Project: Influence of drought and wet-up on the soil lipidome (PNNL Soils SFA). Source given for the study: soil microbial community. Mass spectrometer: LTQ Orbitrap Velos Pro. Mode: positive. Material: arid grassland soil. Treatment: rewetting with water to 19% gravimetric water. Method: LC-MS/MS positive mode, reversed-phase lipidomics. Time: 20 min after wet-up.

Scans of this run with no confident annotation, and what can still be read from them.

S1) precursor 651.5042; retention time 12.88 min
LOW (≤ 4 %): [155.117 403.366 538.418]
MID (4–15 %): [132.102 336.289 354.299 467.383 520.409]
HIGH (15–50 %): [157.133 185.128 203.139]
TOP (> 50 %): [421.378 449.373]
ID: Ranked ion formulas (unconfirmed): C36H67N4O6+, score 0.09. Fragments with one fitting formula: 157.133 C8H17N2O+, 132.102 C6H14NO2+.

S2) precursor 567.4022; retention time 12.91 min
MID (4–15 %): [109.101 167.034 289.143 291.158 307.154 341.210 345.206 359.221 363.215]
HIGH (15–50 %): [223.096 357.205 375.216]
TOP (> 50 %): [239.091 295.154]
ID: Tentatively Furoadhyperforin B, CCC(C)C(=O)C12C(=O)C3=C(OC(C(C)(C)O)C3)C(CC=C(C)C)(CC(CC=C(C)C)C1(C)CCC=C(C)C)C2=O or a related isomer (C36H54O5, [M+H]+). (p = 0.52).
Assigned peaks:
- 375.216: C22H31O5+
- 363.215: C21H31O5+
- 359.221: C22H31O4+
- 357.205: C22H29O4+
- 345.206: C21H29O4+
- 341.210: C22H29O3+
- 307.154: C17H23O5+
- 295.154: C16H23O5+
- 291.158: C17H23O4+
- 289.143: C17H21O4+
- 239.091: C12H15O5+
- 223.096: C12H15O4+
- 167.034: C8H7O4+
- 109.101: C8H13+

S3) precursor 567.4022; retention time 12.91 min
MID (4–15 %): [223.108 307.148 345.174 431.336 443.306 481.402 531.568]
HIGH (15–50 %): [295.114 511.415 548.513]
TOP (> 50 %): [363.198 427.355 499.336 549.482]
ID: Best ion formula, uncertain: C36H55O5+. Some main peaks are unassigned, so the spectrum may be mixed.

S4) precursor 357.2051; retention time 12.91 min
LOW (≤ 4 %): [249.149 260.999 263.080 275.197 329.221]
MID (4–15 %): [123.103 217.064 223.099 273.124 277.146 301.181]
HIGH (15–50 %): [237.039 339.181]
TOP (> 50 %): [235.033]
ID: Ion formula C22H29O4+; adduct and structure open. This scan alone may not settle the call. Some main peaks are unassigned, so the spectrum may be mixed.

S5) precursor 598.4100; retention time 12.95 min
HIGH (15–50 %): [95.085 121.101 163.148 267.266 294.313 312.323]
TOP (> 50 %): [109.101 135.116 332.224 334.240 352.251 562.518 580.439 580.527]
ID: Fragments with one fitting formula: 163.148 C12H19+, 135.116 C10H15+, 121.101 C9H13+, 109.101 C8H13+, 95.085 C7H11+.

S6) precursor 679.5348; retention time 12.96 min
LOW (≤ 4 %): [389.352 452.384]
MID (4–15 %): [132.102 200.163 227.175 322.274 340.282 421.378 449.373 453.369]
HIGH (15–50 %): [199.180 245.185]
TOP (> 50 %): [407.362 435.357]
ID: Best ion formula, uncertain: C38H71N4O6+. (p = 0.58).
Assigned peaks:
- 453.369: C26H49N2O4+
- 449.373: C27H49N2O3+
- 435.357: C26H47N2O3+
- 421.378: C26H49N2O2+
- 407.362: C25H47N2O2+
- 322.274: C20H36NO2+
- 245.185: C12H25N2O3+
- 227.175: C12H23N2O2+
- 200.163: C11H22NO2+
- 199.180: C11H23N2O+
- 132.102: C6H14NO2+

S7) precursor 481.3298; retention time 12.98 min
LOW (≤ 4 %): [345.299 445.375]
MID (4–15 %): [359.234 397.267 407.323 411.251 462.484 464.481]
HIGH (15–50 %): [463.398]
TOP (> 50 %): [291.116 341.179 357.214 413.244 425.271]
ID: Best ion formula, uncertain: C31H45O4+. This scan alone may not settle the call. Some main peaks are unassigned, so the spectrum may be mixed.

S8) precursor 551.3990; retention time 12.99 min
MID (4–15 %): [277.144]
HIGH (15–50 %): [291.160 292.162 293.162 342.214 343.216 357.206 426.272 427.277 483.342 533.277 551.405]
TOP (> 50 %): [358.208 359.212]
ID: Best ion formula, uncertain: C36H53O4+. The selected precursor is its M+2 isotope peak.

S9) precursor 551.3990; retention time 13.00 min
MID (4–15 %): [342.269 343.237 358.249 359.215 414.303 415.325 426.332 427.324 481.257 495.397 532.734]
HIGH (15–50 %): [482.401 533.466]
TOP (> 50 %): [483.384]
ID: Best ion formula, uncertain: C36H53O4+. The selected precursor is its M+2 isotope peak. (p = 0.64)

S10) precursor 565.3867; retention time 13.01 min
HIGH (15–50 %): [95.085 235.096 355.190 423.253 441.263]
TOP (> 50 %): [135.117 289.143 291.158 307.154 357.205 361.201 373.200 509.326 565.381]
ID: Ranked ion formulas (unconfirmed): C36H53O5+, score 0.72. Assuming C36H53O5+: fragments: 509.326 C32H45O5+, 441.263 C27H37O5+, 423.253 C27H35O4+, 373.200 C22H29O5+, 361.201 C21H29O5+, 357.205 C22H29O4+, 355.190 C22H27O4+, 307.154 C17H23O5+, 291.158 C17H23O4+, 289.143 C17H21O4+, 235.096 C13H15O4+, 135.117 C10H15+, 95.085 C7H11+.

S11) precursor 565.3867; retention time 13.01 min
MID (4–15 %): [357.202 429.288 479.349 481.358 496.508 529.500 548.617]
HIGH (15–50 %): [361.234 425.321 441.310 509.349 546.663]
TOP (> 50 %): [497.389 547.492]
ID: Ion formula C36H53O5+; adduct and structure open. This scan alone may not settle the call. Some main peaks are unassigned, so the spectrum may be mixed.

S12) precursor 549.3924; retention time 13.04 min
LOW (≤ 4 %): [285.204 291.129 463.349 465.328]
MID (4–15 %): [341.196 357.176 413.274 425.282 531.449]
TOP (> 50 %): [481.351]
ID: Best ion formula, uncertain: C36H53O4+. This scan alone may not settle the call.

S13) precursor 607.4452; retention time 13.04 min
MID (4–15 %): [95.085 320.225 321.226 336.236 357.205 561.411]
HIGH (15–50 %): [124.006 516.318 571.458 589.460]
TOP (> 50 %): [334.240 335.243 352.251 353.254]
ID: Fragments with one fitting formula: 95.085 C7H11+.

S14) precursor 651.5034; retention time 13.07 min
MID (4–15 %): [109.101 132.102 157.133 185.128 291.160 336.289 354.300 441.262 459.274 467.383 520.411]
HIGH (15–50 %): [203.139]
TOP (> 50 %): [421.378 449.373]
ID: Fragments with one fitting formula: 157.133 C8H17N2O+, 132.102 C6H14NO2+.

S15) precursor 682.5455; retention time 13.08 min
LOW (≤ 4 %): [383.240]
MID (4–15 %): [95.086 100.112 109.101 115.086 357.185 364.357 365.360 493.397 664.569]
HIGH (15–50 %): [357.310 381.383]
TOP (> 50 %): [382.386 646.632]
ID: Fragments with one fitting formula: 109.101 C8H13+, 100.112 C6H14N+, 95.086 C7H11+.

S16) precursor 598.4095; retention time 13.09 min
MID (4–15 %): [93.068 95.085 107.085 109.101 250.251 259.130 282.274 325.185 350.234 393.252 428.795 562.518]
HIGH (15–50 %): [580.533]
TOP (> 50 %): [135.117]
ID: Fragments with one fitting formula: 135.117 C10H15+, 109.101 C8H13+, 107.085 C8H11+, 95.085 C7H11+.

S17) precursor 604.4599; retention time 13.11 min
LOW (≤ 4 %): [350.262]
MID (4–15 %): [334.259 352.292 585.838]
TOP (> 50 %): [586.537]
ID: Ion formula C33H66NO6S+; adduct and structure open. This scan alone may not settle the call. Some main peaks are unassigned, so the spectrum may be mixed.

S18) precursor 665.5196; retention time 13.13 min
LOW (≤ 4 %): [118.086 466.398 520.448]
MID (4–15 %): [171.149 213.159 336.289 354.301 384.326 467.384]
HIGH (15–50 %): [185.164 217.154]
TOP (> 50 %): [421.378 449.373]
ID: Best ion formula, uncertain: C37H69N4O6+. (p = 0.63).
Assigned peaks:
- 467.384: C27H51N2O4+
- 449.373: C27H49N2O3+
- 421.378: C26H49N2O2+
- 384.326: C26H42NO+
- 354.301: C21H40NO3+
- 336.289: C21H38NO2+
- 217.154: C10H21N2O3+
- 213.159: C11H21N2O2+
- 185.164: C10H21N2O+
- 171.149: C9H19N2O+

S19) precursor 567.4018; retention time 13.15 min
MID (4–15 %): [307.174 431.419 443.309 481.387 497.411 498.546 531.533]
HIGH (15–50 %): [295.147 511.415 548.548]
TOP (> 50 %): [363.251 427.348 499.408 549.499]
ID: Ion formula C36H55O5+; adduct and structure open. This scan alone may not settle the call. Some main peaks are unassigned, so the spectrum may be mixed.

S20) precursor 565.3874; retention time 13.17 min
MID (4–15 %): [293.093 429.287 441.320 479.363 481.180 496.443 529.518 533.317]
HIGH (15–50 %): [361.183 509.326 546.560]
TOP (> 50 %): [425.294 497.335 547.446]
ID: Ion formula C36H53O5+; adduct and structure open. This scan alone may not settle the call. Some main peaks are unassigned, so the spectrum may be mixed.

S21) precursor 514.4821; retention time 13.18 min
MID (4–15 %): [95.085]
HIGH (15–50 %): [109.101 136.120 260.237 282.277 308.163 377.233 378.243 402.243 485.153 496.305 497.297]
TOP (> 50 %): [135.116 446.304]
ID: Best ion formula, uncertain: C31H64NO4+. This scan alone may not settle the call.

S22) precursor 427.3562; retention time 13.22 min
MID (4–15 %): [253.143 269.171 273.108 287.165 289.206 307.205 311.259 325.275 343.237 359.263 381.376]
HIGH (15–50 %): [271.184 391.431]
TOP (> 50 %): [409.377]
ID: Ion formula C29H47O2+; adduct and structure open. This scan alone may not settle the call. Some main peaks are unassigned, so the spectrum may be mixed.

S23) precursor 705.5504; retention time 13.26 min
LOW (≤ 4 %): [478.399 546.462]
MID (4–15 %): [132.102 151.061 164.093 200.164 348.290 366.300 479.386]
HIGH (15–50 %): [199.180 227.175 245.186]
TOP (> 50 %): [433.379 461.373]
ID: Fragments with one fitting formula: 164.093 C7H10N5+, 132.102 C6H14NO2+.

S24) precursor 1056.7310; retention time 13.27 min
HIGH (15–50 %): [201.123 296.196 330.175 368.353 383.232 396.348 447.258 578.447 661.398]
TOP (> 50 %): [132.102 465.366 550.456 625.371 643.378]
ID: Fragments with one fitting formula: 132.102 C6H14NO2+.

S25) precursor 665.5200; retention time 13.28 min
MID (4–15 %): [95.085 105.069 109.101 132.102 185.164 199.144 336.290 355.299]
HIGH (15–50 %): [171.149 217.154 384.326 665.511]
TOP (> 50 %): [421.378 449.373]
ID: Best ion formula, uncertain: C37H69N4O6+. (p = 0.63).
Assigned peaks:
- 449.373: C27H49N2O3+
- 421.378: C26H49N2O2+
- 384.326: C26H42NO+
- 355.299: C25H39O+
- 336.290: C21H38NO2+
- 217.154: C10H21N2O3+
- 199.144: C10H19N2O2+
- 185.164: C10H21N2O+
- 171.149: C9H19N2O+
- 132.102: C6H14NO2+
- 109.101: C8H13+
- 105.069: C8H9+
- 95.085: C7H11+

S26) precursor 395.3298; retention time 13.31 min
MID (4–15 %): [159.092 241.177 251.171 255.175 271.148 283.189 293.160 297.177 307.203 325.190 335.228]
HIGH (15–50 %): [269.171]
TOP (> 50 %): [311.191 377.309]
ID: Ion formula C28H43O+; adduct and structure open. This scan alone may not settle the call. Some main peaks are unassigned, so the spectrum may be mixed.

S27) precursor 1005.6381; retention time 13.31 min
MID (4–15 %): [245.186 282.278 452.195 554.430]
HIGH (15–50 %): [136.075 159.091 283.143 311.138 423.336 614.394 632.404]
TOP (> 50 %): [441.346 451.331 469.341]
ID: Fragments with one fitting formula: 159.091 C10H11N2+, 136.075 C8H10NO+.

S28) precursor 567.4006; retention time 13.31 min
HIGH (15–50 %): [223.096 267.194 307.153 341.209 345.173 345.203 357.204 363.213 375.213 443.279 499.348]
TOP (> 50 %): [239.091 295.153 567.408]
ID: Ranked ion formulas (unconfirmed): C34H56NaO5+, score 0.10.

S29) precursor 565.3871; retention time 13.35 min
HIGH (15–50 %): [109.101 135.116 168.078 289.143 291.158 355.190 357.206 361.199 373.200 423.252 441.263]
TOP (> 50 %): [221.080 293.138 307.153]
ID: Ion C36H53O5+, likely [M+H]+ of C36H52O5; structure open. Class: Prenol lipids. (p = 0.76).
Assigned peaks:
- 441.263: C27H37O5+
- 423.252: C27H35O4+
- 373.200: C22H29O5+
- 361.199: C21H29O5+
- 357.206: C22H29O4+
- 355.190: C22H27O4+
- 307.153: C17H23O5+
- 293.138: C16H21O5+
- 291.158: C17H23O4+
- 289.143: C17H21O4+
- 221.080: C12H13O4+
- 168.078: C9H12O3+•
- 135.116: C10H15+
- 109.101: C8H13+
Candidates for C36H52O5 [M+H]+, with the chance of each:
- CCC(C)C(=O)C12C(=O)C3=C(OC(C)(C)C4OC34)C(CC=C(C)C)(CC(CC=C(C)C)C1(C)CCC=C(C)C)C2=O (in silico) 0.10
- CCC(C)C(=O)C12C(=O)C3(CC=C(C)CCC=C(C)C)CC(C(C4OC4(C)C)C(CC=C(C)C)(C3=O)C1=O)C2(C)C 0.04
- not listed 0.86
